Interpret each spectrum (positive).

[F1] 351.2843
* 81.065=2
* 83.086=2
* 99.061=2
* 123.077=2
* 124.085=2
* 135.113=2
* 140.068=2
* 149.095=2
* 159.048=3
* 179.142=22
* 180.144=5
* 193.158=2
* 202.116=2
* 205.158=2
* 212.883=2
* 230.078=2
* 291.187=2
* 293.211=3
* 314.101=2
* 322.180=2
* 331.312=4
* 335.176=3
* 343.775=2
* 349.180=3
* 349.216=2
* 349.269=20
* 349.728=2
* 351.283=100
Ion formula probably C20H40NaO3+. This ion alone may not settle the call. Eluted at 10.3 min.

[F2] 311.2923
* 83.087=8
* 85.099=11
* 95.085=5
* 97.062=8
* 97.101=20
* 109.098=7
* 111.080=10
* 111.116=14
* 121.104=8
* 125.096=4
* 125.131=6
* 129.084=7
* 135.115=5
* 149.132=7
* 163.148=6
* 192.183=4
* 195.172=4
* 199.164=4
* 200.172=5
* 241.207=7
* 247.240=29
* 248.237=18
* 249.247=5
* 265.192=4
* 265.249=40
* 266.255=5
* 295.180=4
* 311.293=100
Ion C20H39O2+, likely [M+H]+ of C20H38O2; structure open. Eluted at 10.3 min.
Peak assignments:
- 311.293 = C20H39O2+ (precursor)
- 265.249 = C18H33O+ (C2H6O lost)
- 247.240 = C18H31+ (C2H8O2 lost)
- 195.172 = C13H23O+ (C7H16O lost)
- 163.148 = C12H19+ (C8H20O2 lost)
- 149.132 = C11H17+ (C9H22O2 lost)
- 135.115 = C10H15+ (C10H24O2 lost)
- 125.131 = C9H17+ (C11H22O2 lost)
- 125.096 = C8H13O+ (C12H26O lost)
- 111.116 = C8H15+
- 111.080 = C7H11O+
- 97.101 = C7H13+
- 95.085 = C7H11+
- 85.099 = C6H13+

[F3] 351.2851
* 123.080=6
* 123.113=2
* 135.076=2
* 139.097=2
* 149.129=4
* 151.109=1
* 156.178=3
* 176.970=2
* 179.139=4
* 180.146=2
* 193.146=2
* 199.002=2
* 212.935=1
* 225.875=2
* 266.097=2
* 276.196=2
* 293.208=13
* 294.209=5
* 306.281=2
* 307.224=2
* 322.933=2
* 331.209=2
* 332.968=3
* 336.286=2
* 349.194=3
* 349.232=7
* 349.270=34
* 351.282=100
The ion is C20H40NaO3+. This ion alone may not settle the call. Eluted at 10.4 min.

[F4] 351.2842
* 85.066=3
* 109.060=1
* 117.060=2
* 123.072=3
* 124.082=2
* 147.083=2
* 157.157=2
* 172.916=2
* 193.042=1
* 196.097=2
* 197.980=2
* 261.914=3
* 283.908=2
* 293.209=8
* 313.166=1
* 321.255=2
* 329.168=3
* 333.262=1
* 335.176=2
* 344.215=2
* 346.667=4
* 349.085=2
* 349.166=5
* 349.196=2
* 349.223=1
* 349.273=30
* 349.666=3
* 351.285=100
The ion is C20H40NaO3+. This ion alone may not settle the call. Eluted at 10.4 min.

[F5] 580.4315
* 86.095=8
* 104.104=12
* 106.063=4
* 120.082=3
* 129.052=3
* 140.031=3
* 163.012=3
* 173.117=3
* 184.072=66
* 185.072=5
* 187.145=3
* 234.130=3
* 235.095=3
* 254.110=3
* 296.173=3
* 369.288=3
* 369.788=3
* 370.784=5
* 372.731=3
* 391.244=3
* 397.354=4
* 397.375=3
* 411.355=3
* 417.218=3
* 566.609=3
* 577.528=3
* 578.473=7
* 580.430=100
Ion C30H63NO7P+, likely [M+H]+ of C30H62NO7P; structure open. Eluted at 10.4 min.
Peak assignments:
- 580.430 = C30H63NO7P+ (precursor)
- 411.355 = C29H47O+ (CH16NO6P lost)
- 235.095 = C13H15O4+
- 187.145 = C14H19+
- 184.072 = C5H15NO4P+
- 173.117 = C9H17O3+
- 129.052 = C6H9O3+
- 106.063 = C7H8N+
- 86.095 = C5H12N+

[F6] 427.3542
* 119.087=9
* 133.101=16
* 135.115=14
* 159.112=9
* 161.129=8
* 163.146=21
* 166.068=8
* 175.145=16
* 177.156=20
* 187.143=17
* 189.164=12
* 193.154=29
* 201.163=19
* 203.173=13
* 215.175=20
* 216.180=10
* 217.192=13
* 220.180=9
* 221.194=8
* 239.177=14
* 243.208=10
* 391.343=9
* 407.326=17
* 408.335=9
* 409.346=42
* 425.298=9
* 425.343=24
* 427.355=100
The ion is C29H47O2+. Eluted at 10.4 min.

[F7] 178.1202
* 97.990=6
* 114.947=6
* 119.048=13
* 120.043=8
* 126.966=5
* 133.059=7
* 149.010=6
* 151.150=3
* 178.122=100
The ion is C11H16NO+. A better scan would help confirm this. Eluted at 10.4 min.

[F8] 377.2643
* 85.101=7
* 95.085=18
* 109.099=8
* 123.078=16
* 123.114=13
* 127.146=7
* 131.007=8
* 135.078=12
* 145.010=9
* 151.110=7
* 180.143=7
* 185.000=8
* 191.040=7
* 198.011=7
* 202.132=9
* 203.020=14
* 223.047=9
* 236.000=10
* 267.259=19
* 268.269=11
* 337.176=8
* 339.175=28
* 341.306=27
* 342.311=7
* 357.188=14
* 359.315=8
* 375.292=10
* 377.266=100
Small ions: 127.146 C9H19+, 85.101 C6H13+. Eluted at 10.5 min.

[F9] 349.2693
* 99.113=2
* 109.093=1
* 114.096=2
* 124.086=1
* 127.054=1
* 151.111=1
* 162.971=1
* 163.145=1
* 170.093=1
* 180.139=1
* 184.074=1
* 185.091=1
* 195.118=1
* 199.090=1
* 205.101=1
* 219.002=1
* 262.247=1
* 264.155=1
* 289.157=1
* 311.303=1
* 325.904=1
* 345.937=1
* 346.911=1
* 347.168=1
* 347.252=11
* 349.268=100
Ion formula probably C22H37O3+. A better scan would help confirm this. Eluted at 10.6 min.

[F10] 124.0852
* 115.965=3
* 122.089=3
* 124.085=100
Ion formula probably C6H10N3+. A better scan would help confirm this. Eluted at 10.6 min.

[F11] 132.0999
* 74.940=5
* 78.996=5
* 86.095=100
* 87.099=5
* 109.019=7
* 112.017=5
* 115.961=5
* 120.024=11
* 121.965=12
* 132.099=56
Tentatively Leucine, CC(C)CC(N)C(=O)O or a related isomer (C6H13NO2, [M+H]+). Eluted at 10.7 min.
Peak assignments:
- 132.099 = C6H14NO2+ (precursor)
- 86.095 = C5H12N+ (CH2O2 lost)
Ranked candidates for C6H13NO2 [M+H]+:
- Leucine, CC(C)CC(N)C(=O)O: 50%
- Isoleucine, CCC(C)C(N)C(=O)O: 7%
- something else: 43%

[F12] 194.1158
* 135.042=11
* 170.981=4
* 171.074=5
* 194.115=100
Ion formula probably C11H16NO2+. Eluted at 10.7 min.
Peak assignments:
- 194.115 = C11H16NO2+ (precursor)
- 135.042 = C8H7O2+ (C3H9N lost)

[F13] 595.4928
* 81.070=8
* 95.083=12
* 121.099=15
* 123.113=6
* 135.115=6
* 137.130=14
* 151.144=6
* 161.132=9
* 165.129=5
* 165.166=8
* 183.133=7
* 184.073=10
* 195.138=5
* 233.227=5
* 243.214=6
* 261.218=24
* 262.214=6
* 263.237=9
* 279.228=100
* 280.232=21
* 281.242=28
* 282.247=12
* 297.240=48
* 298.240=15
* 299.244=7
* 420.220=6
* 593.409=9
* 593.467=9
Ion C36H67O6+, likely [M+H]+ of C36H66O6; structure open. Eluted at 10.7 min.
Peak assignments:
- 297.240 = C18H33O3+
- 279.228 = C18H31O2+
- 263.237 = C18H31O+
- 261.218 = C18H29O+
- 195.138 = C12H19O2+
- 161.132 = C12H17+
- 137.130 = C10H17+
- 135.115 = C10H15+
- 121.099 = C9H13+
- 95.083 = C7H11+
- 81.070 = C6H9+
Ranked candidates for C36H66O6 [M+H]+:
- CCCCCCC(O)CC1OC1CCCCCCCC(=O)OC(CC=CCCCCCCCC(=O)O)CCCCCC: 7%
- something else: 93%

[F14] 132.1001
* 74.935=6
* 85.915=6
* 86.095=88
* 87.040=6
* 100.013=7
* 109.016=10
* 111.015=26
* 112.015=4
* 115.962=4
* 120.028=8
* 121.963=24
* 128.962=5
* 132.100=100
Ion C6H14NO2+, likely [M+H]+ of C6H13NO2; structure open. Eluted at 10.7 min.
Peak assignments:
- 132.100 = C6H14NO2+ (precursor)
- 86.095 = C5H12N+ (CH2O2 lost)
Ranked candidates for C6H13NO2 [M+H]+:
- Leucine, CC(C)CC(N)C(=O)O: 14%
- Isoleucine, CCC(C)C(N)C(=O)O: 6%
- something else: 80%

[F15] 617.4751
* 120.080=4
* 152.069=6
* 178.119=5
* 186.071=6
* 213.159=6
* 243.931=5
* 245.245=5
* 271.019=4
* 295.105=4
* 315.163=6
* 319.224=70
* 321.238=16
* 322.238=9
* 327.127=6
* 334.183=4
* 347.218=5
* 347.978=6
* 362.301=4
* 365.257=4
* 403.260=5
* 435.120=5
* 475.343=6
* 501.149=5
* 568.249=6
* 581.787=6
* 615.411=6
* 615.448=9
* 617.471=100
Ion formula probably C36H66NaO6+. A better scan would help confirm this. Eluted at 10.7 min.
Peak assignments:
- 617.471 = C36H66NaO6+ (precursor)
- 347.218 = C19H32NaO4+
- 245.245 = C15H33O2+

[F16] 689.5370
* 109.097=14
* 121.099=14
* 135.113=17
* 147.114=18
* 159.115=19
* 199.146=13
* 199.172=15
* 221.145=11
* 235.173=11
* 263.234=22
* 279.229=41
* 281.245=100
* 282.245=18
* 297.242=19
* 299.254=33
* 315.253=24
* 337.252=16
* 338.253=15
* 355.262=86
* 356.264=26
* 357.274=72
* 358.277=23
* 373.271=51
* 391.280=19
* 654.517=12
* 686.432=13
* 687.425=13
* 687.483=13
Ion formula probably C42H73O7+. A better scan would help confirm this. Eluted at 10.7 min.
Peak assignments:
- 391.280 = C24H39O4+
- 373.271 = C24H37O3+
- 357.274 = C24H37O2+
- 355.262 = C24H35O2+
- 337.252 = C24H33O+
- 315.253 = C18H35O4+
- 299.254 = C18H35O3+
- 297.242 = C18H33O3+
- 281.245 = C18H33O2+
- 279.229 = C18H31O2+
- 263.234 = C18H31O+
- 199.146 = C15H19+
- 159.115 = C12H15+
- 121.099 = C9H13+

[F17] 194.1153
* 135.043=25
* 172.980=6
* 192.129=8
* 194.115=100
The ion is C11H16NO2+. A better scan would help confirm this. Eluted at 10.7 min.
Peak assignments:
- 194.115 = C11H16NO2+ (precursor)
- 135.043 = C8H7O2+ (C3H9N lost)

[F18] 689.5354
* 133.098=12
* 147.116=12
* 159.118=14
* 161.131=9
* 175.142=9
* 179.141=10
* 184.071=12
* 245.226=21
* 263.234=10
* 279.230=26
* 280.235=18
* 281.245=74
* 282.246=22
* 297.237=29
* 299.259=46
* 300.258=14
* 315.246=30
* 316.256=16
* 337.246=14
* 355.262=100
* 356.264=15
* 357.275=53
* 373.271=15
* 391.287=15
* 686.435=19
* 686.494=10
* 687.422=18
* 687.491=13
Ion formula probably C42H73O7+. A better scan would help confirm this. Eluted at 10.8 min.
Peak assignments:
- 373.271 = C24H37O3+
- 357.275 = C24H37O2+
- 355.262 = C24H35O2+
- 281.245 = C18H33O2+
- 279.230 = C18H31O2+
- 263.234 = C18H31O+
- 245.226 = C18H29+
- 179.141 = C12H19O+
- 161.131 = C12H17+
- 147.116 = C11H15+

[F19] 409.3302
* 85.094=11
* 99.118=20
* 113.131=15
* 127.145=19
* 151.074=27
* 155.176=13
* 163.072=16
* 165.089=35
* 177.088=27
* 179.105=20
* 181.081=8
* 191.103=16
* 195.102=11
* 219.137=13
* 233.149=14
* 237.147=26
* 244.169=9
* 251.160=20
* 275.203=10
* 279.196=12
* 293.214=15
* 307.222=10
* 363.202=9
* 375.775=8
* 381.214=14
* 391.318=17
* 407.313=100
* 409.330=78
Ion formula probably C25H45O4+. Eluted at 10.8 min.

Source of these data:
Organism: Mus musculus
MS platform: maXis
Preparation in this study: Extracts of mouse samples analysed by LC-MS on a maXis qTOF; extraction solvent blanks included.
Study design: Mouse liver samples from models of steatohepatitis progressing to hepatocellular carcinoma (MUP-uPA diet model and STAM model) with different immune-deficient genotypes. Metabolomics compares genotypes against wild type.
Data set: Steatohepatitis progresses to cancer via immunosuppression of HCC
